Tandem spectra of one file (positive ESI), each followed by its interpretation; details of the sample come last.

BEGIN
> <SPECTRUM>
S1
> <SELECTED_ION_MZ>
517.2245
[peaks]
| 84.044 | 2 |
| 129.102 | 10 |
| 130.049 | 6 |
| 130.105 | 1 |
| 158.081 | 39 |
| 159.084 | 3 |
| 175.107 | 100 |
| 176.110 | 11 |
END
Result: Small ions: 158.081 C7H12NO3+, 130.049 C5H8NO3+. Retention time: 17 s.

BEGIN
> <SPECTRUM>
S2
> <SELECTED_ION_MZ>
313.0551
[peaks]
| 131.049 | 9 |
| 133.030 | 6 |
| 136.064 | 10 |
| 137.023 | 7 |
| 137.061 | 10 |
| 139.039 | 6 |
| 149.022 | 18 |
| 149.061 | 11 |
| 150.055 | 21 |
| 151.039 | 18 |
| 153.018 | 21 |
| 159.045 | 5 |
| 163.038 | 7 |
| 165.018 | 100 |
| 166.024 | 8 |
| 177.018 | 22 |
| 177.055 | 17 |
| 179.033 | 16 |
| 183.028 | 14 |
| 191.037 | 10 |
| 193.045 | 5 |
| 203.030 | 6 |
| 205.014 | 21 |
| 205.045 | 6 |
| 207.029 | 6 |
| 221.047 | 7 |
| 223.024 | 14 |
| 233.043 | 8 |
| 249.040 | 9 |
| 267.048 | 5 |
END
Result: C13H13O9+; most likely C13H12O9 as [M+H]+. No structure assigned. Retention time: 24 s.

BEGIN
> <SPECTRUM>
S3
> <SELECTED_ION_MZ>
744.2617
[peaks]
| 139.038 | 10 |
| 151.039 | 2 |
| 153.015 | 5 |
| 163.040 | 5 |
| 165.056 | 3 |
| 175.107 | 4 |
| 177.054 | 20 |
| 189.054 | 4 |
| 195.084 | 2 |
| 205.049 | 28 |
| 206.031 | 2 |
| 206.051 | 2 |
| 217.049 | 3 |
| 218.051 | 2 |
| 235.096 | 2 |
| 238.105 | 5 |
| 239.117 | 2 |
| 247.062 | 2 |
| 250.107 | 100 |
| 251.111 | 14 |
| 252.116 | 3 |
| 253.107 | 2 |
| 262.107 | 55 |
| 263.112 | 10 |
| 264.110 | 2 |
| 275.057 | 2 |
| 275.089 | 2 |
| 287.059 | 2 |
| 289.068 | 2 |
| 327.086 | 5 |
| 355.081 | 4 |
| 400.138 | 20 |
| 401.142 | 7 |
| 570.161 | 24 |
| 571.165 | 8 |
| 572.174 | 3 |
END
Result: Formula candidates: C38H43NNaO13+ (score 0.11, explains 97%). Retention time: 205 s.

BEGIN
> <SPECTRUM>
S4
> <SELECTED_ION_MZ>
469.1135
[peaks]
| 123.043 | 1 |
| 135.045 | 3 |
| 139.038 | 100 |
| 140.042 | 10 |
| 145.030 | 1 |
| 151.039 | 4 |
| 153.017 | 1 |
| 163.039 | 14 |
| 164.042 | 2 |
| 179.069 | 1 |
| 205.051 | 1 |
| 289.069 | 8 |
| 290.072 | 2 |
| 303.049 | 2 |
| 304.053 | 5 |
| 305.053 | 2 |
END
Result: Fragment formulas: 289.069 C15H13O6+, 163.039 C9H7O3+, 139.038 C7H7O3+. Tentatively Epigallocatechin 3-O-caffeate, O=C(C=Cc1ccc(O)c(O)c1)OC1Cc2c(O)cc(O)cc2OC1c1cc(O)c(O)c(O)c1 (C24H20O10, [M+H]+). Class: Flavonoids. Retention time: 233 s.
Ranked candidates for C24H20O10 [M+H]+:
Epigallocatechin 3-O-caffeate, O=C(C=Cc1ccc(O)c(O)c1)OC1Cc2c(O)cc(O)cc2OC1c1cc(O)c(O)c(O)c1 (0.52)
none of these (0.48)

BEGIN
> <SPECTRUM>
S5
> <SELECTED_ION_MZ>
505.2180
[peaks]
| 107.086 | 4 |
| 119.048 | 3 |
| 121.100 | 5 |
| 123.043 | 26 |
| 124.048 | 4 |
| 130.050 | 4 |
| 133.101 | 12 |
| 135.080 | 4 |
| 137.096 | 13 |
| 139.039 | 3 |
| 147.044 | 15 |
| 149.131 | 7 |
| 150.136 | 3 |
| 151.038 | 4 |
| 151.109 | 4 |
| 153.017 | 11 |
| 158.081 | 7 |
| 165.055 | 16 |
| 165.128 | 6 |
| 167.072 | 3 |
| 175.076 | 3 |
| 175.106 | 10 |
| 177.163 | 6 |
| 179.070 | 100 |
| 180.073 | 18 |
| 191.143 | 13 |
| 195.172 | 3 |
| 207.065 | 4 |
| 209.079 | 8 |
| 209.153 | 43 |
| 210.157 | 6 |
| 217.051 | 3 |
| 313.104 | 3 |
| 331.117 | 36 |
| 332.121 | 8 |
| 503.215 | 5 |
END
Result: Small ions: 165.128 C11H17O+, 158.081 C7H12NO3+, 137.096 C9H13O+, 133.101 C10H13+. Formula candidates: C25H33N2O9+ (score 0.18, explains 86%). Retention time: 234 s.

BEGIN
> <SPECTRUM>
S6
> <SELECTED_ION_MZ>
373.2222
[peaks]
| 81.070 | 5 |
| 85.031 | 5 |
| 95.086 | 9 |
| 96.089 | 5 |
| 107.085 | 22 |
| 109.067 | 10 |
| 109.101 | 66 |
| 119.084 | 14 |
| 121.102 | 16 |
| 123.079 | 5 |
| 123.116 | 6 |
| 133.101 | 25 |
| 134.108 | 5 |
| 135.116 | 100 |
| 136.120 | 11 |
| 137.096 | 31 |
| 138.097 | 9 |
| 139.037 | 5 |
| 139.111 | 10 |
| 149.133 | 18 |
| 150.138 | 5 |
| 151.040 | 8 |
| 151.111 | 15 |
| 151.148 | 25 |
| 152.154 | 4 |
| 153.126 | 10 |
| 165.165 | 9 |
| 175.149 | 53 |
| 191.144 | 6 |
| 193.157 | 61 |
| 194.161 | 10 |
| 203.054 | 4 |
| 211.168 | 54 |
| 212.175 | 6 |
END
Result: Losses from the precursor: C6H10O5 to 211.168, C6H12O6 to 193.157. Fragment formulas: 211.168 C13H23O2+, 193.157 C13H21O+, 137.096 C9H13O+, 135.116 C10H15+, 133.101 C10H13+, 109.101 C8H13+. C19H33O7+; most likely C19H32O7 as [M+H]+. No structure assigned. Class: Fatty Acyls. Retention time: 243 s.
Ranked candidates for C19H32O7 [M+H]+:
CC1=CC(=O)CC(C)(C)C1CCC(C)OC1OC(CO)C(O)C(O)C1O (0.12)
none of these (0.88)

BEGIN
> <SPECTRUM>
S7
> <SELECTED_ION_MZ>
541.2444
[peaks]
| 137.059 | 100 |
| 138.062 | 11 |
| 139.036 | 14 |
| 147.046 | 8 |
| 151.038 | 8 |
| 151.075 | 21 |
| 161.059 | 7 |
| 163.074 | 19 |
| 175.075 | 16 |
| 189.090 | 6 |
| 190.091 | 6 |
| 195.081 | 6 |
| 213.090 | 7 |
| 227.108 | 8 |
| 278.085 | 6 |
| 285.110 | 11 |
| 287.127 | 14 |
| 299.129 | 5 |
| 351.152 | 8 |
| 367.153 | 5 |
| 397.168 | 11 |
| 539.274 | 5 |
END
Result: Fragment formulas: 287.127 C17H19O4+, 285.110 C17H17O4+, 175.075 C11H11O2+, 163.074 C10H11O2+, 151.075 C9H11O2+, 137.059 C8H9O2+. C30H37O9+; most likely C30H36O9 as [M+H]+. No structure assigned. Retention time: 258 s.

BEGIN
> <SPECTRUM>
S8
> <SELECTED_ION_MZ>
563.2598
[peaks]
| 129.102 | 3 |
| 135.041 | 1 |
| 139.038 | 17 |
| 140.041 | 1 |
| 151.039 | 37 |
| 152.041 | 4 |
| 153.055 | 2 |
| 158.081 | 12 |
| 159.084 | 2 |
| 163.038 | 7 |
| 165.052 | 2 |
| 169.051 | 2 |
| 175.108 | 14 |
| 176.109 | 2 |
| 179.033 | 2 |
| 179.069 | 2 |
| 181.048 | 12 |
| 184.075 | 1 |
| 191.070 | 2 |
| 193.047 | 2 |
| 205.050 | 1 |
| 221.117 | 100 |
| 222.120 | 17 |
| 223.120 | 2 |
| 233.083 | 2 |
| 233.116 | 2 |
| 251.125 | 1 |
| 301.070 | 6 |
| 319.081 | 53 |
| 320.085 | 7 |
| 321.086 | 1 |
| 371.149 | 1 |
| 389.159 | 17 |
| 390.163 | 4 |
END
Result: Small ions: 158.081 C7H12NO3+. Formula candidates: C28H39N2O10+ (score 0.09, explains 93%). Retention time: 262 s.

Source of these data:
Source given for the study: food metagenome
Mass spectrometer: maXis
Sample metadata: material: Green tea; extract: ethanol; method: C18 reversed-phase UHPLC, maXis Impact, positive mode
Data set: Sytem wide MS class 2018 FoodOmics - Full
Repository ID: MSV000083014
